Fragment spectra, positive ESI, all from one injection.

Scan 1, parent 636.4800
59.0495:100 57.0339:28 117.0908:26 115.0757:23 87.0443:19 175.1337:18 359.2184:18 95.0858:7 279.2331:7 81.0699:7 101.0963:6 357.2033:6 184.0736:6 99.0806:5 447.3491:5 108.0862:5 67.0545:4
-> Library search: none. Tentative formulas, best first: C37H66NO7+ 0.12. Low-mass fragments fit 115.0757 C6H11O2+, 101.0963 C6H13O+, 95.0858 C7H11+, 87.0443 C4H7O2+, 81.0699 C6H9+, 59.0495 C3H7O+, 57.0339 C3H5O+. RT 346 s.

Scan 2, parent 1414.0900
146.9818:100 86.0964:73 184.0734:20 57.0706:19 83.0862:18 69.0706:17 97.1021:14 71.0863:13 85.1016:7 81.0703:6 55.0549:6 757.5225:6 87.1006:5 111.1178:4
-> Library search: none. No formula scored well. Low-mass fragments fit 97.1021 C7H13+, 86.0964 C5H12N+, 85.1016 C6H13+, 83.0862 C6H11+, 81.0703 C6H9+, 71.0863 C5H11+, 69.0706 C5H9+, 57.0706 C4H9+, 55.0549 C4H7+. RT 360 s.

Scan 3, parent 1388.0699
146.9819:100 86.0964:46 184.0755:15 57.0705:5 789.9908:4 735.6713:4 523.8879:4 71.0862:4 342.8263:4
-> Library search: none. No formula scored well. Low-mass fragments fit 86.0964 C5H12N+, 57.0705 C4H9+. RT 373 s.

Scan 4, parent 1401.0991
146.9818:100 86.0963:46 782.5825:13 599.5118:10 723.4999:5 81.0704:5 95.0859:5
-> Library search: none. No formula scored well. Low-mass fragments fit 86.0963 C5H12N+, 81.0704 C6H9+. RT 449 s.

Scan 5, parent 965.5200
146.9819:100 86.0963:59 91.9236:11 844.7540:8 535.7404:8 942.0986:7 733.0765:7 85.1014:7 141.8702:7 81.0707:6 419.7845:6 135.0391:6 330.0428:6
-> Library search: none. No formula scored well. Low-mass fragments fit 86.0963 C5H12N+, 85.1014 C6H13+, 81.0707 C6H9+. RT 417 s.

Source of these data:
Species: Homo sapiens
Acquired on: Q Exactive
Preparation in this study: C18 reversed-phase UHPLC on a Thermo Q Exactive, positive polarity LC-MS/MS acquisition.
Method: C18 RP-UHPLC, positive mode, Q Exactive
Material: blood plasma
Study: ONR HumanStudy
